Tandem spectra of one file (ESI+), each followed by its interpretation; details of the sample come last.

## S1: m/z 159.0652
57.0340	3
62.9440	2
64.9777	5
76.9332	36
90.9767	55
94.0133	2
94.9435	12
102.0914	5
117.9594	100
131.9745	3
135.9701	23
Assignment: Reads as inorganic or metal-containing ion. Confidence 0.80. It comes off at 448 s.

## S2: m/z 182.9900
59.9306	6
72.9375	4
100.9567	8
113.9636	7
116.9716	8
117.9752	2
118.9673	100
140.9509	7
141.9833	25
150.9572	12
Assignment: Reads as inorganic or metal-containing ion. Confidence 0.80. It comes off at 448 s.

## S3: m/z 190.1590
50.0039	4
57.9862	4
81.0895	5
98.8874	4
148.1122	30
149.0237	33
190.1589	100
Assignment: The ion is C13H20N+. A better scan would help confirm this. It comes off at 450 s.

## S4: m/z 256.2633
54.0511	2
57.0705	4	C4H9+
71.0860	3	C5H11+
74.0604	3	C3H8NO+
88.0760	13	C4H10NO+
102.0915	6	C5H12NO+
103.8938	2
154.8546	2
172.0664	3
256.2633	100	precursor
Assignment: Likely Palmitamide, CCCCCCCCCCCCCCCC(N)=O or a close isomer (C16H33NO, [M+H]+). Confidence 0.88. It comes off at 454 s.
Structure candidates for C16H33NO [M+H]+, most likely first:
  0.88 Palmitamide, CCCCCCCCCCCCCCCC(N)=O
  0.12 other

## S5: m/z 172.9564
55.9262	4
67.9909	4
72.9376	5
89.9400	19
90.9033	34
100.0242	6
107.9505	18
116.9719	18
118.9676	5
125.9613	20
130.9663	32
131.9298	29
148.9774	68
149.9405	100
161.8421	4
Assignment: Reads as inorganic or metal-containing ion. Confidence 0.80. It comes off at 454 s.

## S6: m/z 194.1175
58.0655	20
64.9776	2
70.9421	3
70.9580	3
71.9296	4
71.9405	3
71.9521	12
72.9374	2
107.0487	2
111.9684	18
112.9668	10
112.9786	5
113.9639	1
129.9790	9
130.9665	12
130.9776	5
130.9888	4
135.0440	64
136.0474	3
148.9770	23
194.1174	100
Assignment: Likely formula C11H16NO2 ([M]+, ion C11H16NO2+). It comes off at 454 s.

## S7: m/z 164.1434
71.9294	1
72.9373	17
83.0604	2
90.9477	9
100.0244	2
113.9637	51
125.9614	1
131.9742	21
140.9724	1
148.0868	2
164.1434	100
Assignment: Reads as inorganic or metal-containing ion. Confidence 0.80. It comes off at 454 s.

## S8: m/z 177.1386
54.0067	3
58.0656	5	C3H8N+
74.9943	3
87.0257	3
107.0846	3	C8H11+
119.0489	17
134.0962	65	C9H12N+
153.1253	3
153.9377	5
177.1380	100	precursor
Assignment: The ion is C11H17N2+. A better scan would help confirm this. Confidence 0.98. It comes off at 457 s.
Structure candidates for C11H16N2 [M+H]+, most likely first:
  0.14 1-methyl-3-phenylpiperazine, CN1CCNC(c2ccccc2)C1
  0.09 1-(3-Methylphenyl)piperazine, Cc1cccc(N2CCNCC2)c1
  0.03 1-(4-methylphenyl)piperazine, Cc1ccc(N2CCNCC2)cc1
  0.74 other

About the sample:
Organism: Rattus
Acquired on: Q Exactive
Preparation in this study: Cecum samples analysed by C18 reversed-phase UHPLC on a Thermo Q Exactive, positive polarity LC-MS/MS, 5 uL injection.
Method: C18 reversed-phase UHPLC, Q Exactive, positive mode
Material: cecum
Data set: SEED - Rat Cecum
Tags: SEED, CMI, rat, cecum
